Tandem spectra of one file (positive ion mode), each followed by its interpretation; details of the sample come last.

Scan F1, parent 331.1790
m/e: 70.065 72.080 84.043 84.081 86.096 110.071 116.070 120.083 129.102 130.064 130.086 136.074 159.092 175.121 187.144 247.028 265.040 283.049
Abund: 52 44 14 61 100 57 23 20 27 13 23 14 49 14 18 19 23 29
Small ions: 159.092 C10H11N2+, 130.086 C6H12NO2+, 130.064 C9H8N+, 129.102 C6H13N2O+, 116.070 C5H10NO2+, 110.071 C5H8N3+, 86.096 C5H12N+, 72.080 C4H10N+, 70.065 C4H8N+. Often a marker: 159.092 (tryptophan immonium), 110.071 (histidine immonium), 86.096 (leucine or isoleucine immonium); isomers are possible. Observed at 139 s.

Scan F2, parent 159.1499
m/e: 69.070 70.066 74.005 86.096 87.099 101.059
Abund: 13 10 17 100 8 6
C8H19N2O+; most likely C8H18N2O as [M+H]+. No structure assigned. Observed at 16 s.
Peaks:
- m/z 69.070 C5H9+ (loss of C3H10N2O)
- m/z 86.096 C5H12N+ (loss of C3H7NO)

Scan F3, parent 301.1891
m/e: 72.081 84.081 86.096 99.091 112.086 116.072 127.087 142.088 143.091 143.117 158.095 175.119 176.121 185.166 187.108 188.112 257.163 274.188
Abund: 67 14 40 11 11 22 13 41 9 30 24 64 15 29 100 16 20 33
Tentative composition C13H25N4O4+. This spectrum alone may not be enough to confirm it. Observed at 151 s.
Peaks:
- m/z 72.081 C4H10N+
- m/z 84.081 C5H10N+
- m/z 86.096 C5H12N+
- m/z 99.091 C5H11N2+
- m/z 112.086 C5H10N3+
- m/z 127.087 C6H11N2O+
- m/z 175.119 C6H15N4O2+
- m/z 187.108 C8H15N2O3+
Chance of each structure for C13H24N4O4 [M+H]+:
- 9% CC(C)CC(N)C(=O)NCC(=O)N1CC(O)CC1C(N)=O (in silico)
- 5% CCC(C)C(N)C(=O)NCC(=O)N1CC(O)CC1C(N)=O (in silico)
- 86% something else

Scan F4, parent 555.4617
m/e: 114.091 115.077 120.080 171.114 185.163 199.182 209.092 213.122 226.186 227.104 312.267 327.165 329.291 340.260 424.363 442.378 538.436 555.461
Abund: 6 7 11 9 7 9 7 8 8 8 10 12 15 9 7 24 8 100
Small ions: 120.080 C8H10N+. Often a marker: 120.080 (phenylalanine immonium); isomers are possible. Observed at 160 s.

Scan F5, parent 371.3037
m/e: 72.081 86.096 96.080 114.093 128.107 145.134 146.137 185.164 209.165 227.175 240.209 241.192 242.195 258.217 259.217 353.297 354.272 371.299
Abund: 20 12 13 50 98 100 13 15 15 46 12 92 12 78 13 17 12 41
C19H39N4O3+; most likely C19H38N4O3 as [M+H]+. No structure assigned. Observed at 147 s.
Peaks:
- m/z 72.081 C4H10N+
- m/z 86.096 C5H12N+
- m/z 96.080 C6H10N+
- m/z 128.107 C7H14NO+
- m/z 145.134 C7H17N2O+
- m/z 185.164 C10H21N2O+
- m/z 209.165 C12H21N2O+
- m/z 227.175 C12H23N2O2+
- m/z 258.217 C13H28N3O2+
- m/z 371.299 precursor

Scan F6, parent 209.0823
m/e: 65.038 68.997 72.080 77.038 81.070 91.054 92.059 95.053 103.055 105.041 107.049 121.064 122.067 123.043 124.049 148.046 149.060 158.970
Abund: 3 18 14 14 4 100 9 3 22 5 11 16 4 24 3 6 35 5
C11H13O4+; most likely C11H12O4 as [M+H]+. No structure assigned. Observed at 76 s.
Peaks:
- m/z 68.997 C3HO2+
- m/z 77.038 C6H5+
- m/z 81.070 C6H9+
- m/z 91.054 C7H7+
- m/z 103.055 C8H7+
- m/z 107.049 C7H7O+
- m/z 121.064 C8H9O+ (loss of C3H4O3)
- m/z 123.043 C7H7O2+ (loss of C4H6O2)
- m/z 149.060 C9H9O2+ (loss of C2H4O2)

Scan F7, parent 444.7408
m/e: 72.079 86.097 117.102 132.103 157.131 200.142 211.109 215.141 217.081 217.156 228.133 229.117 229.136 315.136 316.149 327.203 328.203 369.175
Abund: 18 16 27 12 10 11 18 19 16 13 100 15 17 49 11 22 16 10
Small ions: 117.102 C5H13N2O+. Observed at 159 s.

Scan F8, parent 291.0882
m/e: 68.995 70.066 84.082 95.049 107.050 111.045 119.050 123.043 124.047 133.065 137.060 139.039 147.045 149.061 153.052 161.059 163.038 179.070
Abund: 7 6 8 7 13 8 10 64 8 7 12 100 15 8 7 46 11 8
Tentatively epicatechin, Oc1cc(O)c2c(c1)OC(c1ccc(O)c(O)c1)C(O)C2 (C15H14O6, [M+H]+). Likely class: Flavonoids. Observed at 155 s.
Peaks:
- m/z 95.049 C6H7O+
- m/z 107.050 C7H7O+
- m/z 111.045 C6H7O2+
- m/z 119.050 C8H7O+
- m/z 123.043 C7H7O2+
- m/z 133.065 C9H9O+
- m/z 137.060 C8H9O2+
- m/z 139.039 C7H7O3+
- m/z 161.059 C10H9O2+
- m/z 163.038 C9H7O3+
- m/z 179.070 C10H11O3+
Chance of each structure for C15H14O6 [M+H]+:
- 58% epicatechin, Oc1cc(O)c2c(c1)OC(c1ccc(O)c(O)c1)C(O)C2
- 8% 3`,4,4`,5,7-Pentahydroxyflavan, Oc1cc(O)c2c(c1)OC(c1ccc(O)c(O)c1)CC2O
- 34% something else

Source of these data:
Species: Homo sapiens
Acquired on: maXis
Preparation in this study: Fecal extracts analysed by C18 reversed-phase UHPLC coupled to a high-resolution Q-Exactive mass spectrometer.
Material: feces
Clinical group: Crohn's disease
Data set: IBD Severity Part 2 Human Samples
